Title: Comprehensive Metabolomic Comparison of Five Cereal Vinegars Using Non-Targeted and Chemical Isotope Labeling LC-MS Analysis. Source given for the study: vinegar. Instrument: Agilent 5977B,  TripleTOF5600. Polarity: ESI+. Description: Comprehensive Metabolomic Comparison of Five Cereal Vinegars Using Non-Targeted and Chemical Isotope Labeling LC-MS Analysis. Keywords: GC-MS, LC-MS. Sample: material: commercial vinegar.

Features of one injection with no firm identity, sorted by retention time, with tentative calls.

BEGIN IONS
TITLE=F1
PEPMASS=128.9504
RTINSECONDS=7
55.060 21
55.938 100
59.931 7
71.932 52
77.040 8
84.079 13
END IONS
Likely inorganic or metal-containing ion. Confidence 0.80.

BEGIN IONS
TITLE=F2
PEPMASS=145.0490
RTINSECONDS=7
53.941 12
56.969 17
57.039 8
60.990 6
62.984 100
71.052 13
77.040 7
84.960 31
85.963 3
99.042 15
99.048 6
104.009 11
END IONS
Ion formula probably C6H9O4+. Much of the strong signal is not assigned to this ion.

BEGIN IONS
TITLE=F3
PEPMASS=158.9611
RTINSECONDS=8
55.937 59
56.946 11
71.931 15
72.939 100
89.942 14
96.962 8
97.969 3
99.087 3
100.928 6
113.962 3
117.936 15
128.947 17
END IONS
Likely inorganic or metal-containing ion. Confidence 0.80.

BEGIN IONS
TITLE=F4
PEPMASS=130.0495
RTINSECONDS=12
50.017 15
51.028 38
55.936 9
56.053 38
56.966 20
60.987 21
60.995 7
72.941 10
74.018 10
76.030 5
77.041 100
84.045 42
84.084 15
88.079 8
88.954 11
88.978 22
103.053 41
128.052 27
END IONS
The ion is C5H8NO3+. Much of the strong signal is not assigned to this ion.

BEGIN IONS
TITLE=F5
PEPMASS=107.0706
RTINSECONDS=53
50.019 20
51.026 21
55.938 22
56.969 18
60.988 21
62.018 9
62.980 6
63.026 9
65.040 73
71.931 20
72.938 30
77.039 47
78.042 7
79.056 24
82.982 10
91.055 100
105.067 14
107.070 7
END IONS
Ion formula probably C4H11O3+. This spectrum alone may not be enough to confirm it. Much of the strong signal is not assigned to this ion.

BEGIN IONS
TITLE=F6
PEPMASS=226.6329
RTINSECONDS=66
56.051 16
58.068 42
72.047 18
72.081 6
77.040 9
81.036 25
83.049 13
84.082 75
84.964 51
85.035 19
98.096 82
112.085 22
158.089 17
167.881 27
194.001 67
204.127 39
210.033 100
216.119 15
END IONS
No confident match or formula.

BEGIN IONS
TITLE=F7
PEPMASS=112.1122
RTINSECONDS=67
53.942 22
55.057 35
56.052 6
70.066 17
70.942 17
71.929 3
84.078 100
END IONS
Ion formula probably C7H14N+. This ion alone may not settle the call. Much of the strong signal is not assigned to this ion.

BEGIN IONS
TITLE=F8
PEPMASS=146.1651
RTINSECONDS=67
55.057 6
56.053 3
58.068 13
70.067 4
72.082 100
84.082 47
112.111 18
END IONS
The ion is C7H20N3+. A better scan would help confirm this. Much of the strong signal is not assigned to this ion.

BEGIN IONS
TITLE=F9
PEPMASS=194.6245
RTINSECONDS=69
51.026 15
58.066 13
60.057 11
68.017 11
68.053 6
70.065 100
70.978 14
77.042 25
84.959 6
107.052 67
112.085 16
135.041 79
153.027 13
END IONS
Unknown.

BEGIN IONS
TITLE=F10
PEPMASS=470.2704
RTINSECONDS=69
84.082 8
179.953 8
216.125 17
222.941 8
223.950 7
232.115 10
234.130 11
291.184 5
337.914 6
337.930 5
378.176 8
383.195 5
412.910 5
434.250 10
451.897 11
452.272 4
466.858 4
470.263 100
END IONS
Neutral losses: 2 H2O to 434.250. Low-mass fragments fit 84.082 C5H10N+. Commonly read as 84.082 (lysine or pipecolate immonium), though other structures fit.

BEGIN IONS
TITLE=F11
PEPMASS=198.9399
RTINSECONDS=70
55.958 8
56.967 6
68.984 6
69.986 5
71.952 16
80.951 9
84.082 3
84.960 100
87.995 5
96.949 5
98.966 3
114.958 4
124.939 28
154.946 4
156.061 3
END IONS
Likely inorganic or metal-containing ion. Confidence 0.80.

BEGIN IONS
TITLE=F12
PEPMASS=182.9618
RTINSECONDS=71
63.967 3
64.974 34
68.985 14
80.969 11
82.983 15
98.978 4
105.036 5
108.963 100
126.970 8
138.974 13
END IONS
Likely inorganic or metal-containing ion. Confidence 0.80.

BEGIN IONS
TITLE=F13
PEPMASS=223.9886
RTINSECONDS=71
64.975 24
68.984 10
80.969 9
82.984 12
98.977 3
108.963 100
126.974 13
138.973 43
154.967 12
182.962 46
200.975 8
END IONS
Likely inorganic or metal-containing ion. Confidence 0.80.

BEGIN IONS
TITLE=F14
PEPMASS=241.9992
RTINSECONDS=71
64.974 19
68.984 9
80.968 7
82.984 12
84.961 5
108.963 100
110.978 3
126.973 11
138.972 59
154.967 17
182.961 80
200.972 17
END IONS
Likely inorganic or metal-containing ion. Confidence 0.80.

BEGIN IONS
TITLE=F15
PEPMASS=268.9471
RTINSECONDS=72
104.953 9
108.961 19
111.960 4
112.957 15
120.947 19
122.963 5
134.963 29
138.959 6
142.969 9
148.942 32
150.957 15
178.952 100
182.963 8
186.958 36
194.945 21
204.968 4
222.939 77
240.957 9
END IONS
Likely inorganic or metal-containing ion. Confidence 0.80.
